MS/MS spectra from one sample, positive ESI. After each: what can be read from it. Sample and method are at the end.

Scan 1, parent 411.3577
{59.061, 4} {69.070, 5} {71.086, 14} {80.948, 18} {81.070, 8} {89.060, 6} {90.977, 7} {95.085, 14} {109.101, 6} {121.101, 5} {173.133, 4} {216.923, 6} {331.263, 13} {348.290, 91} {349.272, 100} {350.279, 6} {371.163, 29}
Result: Tentative composition C24H47N2O3+. This scan alone may not settle the call. Some main peaks are unassigned, so the spectrum may be mixed. RT = 277 s

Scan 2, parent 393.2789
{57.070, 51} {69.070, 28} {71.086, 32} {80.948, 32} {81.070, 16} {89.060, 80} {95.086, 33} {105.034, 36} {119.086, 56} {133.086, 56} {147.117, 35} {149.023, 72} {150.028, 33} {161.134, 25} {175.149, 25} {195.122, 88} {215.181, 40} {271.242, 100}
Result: Tentative composition C27H37O2+. RT = 301 s.
Peak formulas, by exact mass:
57.070 = C4H9+
69.070 = C5H9+
71.086 = C5H11+
81.070 = C6H9+
95.086 = C7H11+
105.034 = C7H5O+
119.086 = C9H11+
147.117 = C11H15+
161.134 = C12H17+
175.149 = C13H19+
215.181 = C16H23+
271.242 = C20H31+

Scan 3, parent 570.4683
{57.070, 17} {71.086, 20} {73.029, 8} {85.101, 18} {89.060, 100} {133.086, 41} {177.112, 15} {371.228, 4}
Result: Low-mass fragments fit 133.086 C6H13O3+, 89.060 C4H9O2+, 85.101 C6H13+, 73.029 C3H5O2+, 71.086 C5H11+, 57.070 C4H9+. RT = 308 s

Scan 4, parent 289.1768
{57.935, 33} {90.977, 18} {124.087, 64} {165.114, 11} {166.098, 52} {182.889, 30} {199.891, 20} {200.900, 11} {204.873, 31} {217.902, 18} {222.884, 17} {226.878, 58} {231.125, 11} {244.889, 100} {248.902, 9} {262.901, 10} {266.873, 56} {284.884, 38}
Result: Tentative composition C14H21N6O+. Another ion of the same compound would help confirm this. Some main peaks are unassigned, so the spectrum may be mixed. RT = 497 s

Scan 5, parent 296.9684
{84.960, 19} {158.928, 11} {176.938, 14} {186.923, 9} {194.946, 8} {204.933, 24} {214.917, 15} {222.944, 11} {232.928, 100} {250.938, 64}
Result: Likely inorganic or metal-containing ion. RT = 502 s

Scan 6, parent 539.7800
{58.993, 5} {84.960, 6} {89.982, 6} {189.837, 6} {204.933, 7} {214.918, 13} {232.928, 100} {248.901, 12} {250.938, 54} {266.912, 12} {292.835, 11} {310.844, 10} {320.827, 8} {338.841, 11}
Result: Likely inorganic or metal-containing ion. RT = 504 s

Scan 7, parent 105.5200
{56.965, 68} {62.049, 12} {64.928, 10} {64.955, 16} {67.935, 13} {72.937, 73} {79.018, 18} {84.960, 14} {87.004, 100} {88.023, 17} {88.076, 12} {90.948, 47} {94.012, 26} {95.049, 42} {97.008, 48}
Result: Unknown. RT = 543 s

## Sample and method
Source given for the study: environmental samples
Mass spectrometer: Q Exactive
Preparation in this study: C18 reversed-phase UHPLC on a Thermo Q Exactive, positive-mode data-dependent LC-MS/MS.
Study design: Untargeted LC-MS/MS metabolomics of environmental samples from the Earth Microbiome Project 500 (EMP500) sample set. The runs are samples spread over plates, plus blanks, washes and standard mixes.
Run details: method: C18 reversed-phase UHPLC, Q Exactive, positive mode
Dataset: EMP 500 Metabolomics
Tags: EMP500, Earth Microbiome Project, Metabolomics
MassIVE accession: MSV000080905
